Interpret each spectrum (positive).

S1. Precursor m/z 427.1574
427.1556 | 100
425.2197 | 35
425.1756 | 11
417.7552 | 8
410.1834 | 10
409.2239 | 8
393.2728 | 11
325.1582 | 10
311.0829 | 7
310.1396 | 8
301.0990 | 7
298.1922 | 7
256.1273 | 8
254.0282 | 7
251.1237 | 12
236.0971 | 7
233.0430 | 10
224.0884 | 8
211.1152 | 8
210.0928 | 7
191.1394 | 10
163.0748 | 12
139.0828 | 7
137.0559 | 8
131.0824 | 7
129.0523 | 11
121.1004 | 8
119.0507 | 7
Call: Neutral losses: C6H8O6 to 251.1237. Peaks explained: 233.0430 C12H9O5+, 191.1394 C11H20NaO+, 163.0748 C10H11O2+, 129.0523 C4H10NaO3+, 121.1004 C9H13+. Best ion formula, uncertain: C18H28NaO10+. Observed at 2.7 min.

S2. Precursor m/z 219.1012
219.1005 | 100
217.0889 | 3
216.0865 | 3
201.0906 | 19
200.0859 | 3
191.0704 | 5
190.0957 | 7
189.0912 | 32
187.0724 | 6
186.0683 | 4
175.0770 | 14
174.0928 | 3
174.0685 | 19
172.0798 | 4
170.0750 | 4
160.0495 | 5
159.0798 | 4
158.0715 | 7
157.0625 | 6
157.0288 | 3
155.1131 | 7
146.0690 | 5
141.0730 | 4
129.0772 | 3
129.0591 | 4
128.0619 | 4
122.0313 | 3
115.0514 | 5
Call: Neutral losses: H2O to 201.0906, C2H4 to 191.0704, CH2O to 189.0912, C2H4O2 to 159.0798. Assigned ions: 201.0906 C13H13O2+, 191.0704 C11H11O3+, 189.0912 C12H13O2+, 159.0798 C11H11O+. Composition C13H15O3+; not identified further. Observed at 2.6 min.

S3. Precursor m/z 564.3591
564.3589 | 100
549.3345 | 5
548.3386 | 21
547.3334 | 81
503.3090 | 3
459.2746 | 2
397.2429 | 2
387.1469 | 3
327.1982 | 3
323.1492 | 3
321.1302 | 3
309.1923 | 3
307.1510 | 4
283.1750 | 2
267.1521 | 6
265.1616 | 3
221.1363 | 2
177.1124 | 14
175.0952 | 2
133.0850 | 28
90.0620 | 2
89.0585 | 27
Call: Neutral losses: NH3 to 547.3334. [M+NH4]+ of C24H50O13, probably dodecaethylene glycol, OCCOCCOCCOCCOCCOCCOCCOCCOCCOCCOCCOCCO. A better scan would help confirm this. (p = 0.78). Observed at 2.7 min.
Structure candidates for C24H50O13 [M+NH4]+, most likely first: dodecaethylene glycol, OCCOCCOCCOCCOCCOCCOCCOCCOCCOCCOCCOCCO, p=0.78; COC(COCCOCCOCCOCCOCCOCCOCCOCCOCCOCCO)OC, p=0.04; not listed, p=0.18

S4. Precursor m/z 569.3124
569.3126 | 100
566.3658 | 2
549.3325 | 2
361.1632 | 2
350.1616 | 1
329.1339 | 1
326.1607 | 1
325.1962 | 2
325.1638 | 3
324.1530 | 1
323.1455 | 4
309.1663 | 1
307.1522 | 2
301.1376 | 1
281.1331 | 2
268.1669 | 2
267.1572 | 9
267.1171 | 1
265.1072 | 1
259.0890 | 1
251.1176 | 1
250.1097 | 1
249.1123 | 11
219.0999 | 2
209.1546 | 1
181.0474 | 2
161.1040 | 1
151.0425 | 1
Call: [M+Na]+ of C24H50O13; best candidate, uncertain: dodecaethylene glycol, OCCOCCOCCOCCOCCOCCOCCOCCOCCOCCOCCOCCO. This ion alone may not settle the call. (p = 0.52). Observed at 2.7 min.

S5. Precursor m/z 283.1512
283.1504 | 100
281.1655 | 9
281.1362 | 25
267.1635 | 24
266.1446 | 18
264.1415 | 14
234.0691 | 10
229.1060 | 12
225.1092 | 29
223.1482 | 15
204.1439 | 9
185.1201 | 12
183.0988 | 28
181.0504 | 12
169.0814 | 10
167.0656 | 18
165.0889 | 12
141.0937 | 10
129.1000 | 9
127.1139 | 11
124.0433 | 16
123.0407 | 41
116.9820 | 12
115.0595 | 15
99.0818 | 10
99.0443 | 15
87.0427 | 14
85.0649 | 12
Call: Fragments with one fitting formula: 99.0443 C5H7O2+, 85.0649 C5H9O+. Observed at 2.7 min.

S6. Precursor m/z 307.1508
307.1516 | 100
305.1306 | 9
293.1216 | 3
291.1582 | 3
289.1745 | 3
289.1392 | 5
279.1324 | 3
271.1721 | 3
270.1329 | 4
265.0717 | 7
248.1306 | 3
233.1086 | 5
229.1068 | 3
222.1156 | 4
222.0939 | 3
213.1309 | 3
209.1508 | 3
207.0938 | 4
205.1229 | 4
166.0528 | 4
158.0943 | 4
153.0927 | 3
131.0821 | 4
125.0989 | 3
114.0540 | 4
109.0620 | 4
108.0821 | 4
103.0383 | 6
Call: Neutral losses: H2O to 289.1392. Best ion formula, uncertain: C15H24NaO5+. A better scan would help confirm this. Observed at 2.7 min.

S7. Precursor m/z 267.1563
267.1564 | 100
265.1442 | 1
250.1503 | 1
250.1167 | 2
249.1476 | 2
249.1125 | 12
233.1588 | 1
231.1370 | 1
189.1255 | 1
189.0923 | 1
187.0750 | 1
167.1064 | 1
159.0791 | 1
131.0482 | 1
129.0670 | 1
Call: Main product ions: 189.1255 C11H18NaO+, 167.1064 C10H15O2+. Composition C13H24NaO4+; not identified further. Observed at 2.7 min.

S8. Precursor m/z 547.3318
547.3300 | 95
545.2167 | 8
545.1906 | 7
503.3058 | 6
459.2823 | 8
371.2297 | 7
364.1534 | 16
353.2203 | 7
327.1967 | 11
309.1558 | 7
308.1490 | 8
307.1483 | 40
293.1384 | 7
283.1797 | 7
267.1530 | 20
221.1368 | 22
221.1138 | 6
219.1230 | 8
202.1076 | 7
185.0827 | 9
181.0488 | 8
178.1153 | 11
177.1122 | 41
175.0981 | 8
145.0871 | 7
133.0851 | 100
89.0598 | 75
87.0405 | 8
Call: Fragments: 177.1122 C8H17O4+, 133.0851 C6H13O3+, 89.0598 C4H9O2+. [M+H]+ of C24H50O13; best candidate, uncertain: dodecaethylene glycol, OCCOCCOCCOCCOCCOCCOCCOCCOCCOCCOCCOCCO. Likely class: Organooxygen compounds. (p = 0.64). Observed at 2.7 min.
Structure candidates for C24H50O13 [M+H]+, most likely first: dodecaethylene glycol, OCCOCCOCCOCCOCCOCCOCCOCCOCCOCCOCCOCCO, p=0.64; not listed, p=0.36

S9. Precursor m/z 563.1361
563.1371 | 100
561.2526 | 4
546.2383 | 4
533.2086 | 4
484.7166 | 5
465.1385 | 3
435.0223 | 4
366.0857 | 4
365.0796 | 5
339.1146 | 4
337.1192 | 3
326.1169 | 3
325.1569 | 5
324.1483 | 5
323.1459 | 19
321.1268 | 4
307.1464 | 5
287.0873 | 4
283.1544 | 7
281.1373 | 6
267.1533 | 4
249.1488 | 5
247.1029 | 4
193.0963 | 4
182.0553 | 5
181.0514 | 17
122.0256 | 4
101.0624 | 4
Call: Best ion formula, uncertain: C24H28NaO14+. A better scan would help confirm this. Observed at 2.6 min.

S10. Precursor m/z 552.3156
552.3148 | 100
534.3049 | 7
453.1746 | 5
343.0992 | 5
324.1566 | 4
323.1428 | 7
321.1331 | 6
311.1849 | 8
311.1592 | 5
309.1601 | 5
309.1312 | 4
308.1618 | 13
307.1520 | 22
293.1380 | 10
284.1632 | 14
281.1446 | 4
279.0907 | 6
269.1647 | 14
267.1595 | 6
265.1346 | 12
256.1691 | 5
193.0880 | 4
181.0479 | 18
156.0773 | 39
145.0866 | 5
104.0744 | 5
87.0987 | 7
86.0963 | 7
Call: Neutral losses: H2O to 534.3049. Best ion formula, uncertain: C25H42N7O7+. A better scan would help confirm this. (p = 0.74). Observed at 2.6 min.

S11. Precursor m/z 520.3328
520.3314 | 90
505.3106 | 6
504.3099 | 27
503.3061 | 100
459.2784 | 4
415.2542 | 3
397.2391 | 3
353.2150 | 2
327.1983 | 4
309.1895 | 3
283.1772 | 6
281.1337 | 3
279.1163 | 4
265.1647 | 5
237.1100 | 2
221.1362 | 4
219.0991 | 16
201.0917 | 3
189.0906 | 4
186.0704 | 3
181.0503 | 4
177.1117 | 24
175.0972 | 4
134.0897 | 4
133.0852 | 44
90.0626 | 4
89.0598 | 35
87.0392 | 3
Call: Neutral losses: NH3 to 503.3061. Assigned ions: 503.3061 C22H47O12+, 133.0852 C6H13O3+, 89.0598 C4H9O2+. [M+NH4]+ of C22H46O12, probably undecaethylene glycol, OCCOCCOCCOCCOCCOCCOCCOCCOCCOCCOCCO. Likely class: Organooxygen compounds. (p = 0.85). Observed at 2.6 min.
Structure candidates for C22H46O12 [M+NH4]+, most likely first: undecaethylene glycol, OCCOCCOCCOCCOCCOCCOCCOCCOCCOCCOCCO, p=0.85; not listed, p=0.15

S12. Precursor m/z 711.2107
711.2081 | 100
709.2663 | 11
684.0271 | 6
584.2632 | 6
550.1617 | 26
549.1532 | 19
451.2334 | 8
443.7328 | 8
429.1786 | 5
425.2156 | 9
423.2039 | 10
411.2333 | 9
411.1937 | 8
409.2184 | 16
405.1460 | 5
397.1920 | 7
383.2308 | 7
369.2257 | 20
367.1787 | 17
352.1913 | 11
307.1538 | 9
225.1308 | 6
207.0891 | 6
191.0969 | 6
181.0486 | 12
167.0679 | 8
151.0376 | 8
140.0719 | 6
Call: Composition C30H40NaO18+; not identified further. A better scan would help confirm this. Observed at 2.6 min.

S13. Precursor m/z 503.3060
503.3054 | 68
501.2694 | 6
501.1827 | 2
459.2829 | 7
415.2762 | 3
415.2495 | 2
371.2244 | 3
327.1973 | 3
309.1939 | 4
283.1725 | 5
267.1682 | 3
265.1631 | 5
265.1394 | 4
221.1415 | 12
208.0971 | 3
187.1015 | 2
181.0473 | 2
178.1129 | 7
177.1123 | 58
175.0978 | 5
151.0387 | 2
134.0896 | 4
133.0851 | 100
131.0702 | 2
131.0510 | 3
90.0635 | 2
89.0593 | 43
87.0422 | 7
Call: [M+H]+ of C22H46O12, probably undecaethylene glycol, OCCOCCOCCOCCOCCOCCOCCOCCOCCOCCOCCO. Likely class: Organooxygen compounds. A better scan would help confirm this. (p = 0.78). Observed at 2.6 min.
Structure candidates for C22H46O12 [M+H]+, most likely first: undecaethylene glycol, OCCOCCOCCOCCOCCOCCOCCOCCOCCOCCOCCO, p=0.78; not listed, p=0.22

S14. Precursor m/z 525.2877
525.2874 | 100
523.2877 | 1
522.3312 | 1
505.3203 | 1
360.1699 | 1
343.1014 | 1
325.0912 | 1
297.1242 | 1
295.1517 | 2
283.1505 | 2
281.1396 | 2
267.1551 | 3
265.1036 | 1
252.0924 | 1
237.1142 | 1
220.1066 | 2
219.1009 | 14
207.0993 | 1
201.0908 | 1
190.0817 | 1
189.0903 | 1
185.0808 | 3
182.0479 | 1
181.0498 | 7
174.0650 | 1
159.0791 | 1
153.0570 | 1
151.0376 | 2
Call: [M+Na]+ of C22H46O12, probably undecaethylene glycol, OCCOCCOCCOCCOCCOCCOCCOCCOCCOCCOCCO. This ion alone may not settle the call. (p = 0.80). Observed at 2.6 min.

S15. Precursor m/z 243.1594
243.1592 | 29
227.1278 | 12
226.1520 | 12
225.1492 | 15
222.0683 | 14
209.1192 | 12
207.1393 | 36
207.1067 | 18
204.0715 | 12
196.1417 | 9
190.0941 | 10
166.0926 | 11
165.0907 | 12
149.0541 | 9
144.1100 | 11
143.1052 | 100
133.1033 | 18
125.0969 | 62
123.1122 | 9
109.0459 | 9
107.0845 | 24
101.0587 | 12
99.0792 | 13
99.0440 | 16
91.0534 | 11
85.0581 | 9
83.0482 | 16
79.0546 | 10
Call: Neutral losses: H2O to 225.1492. Composition C13H23O4+; not identified further. A better scan would help confirm this. Observed at 2.7 min.
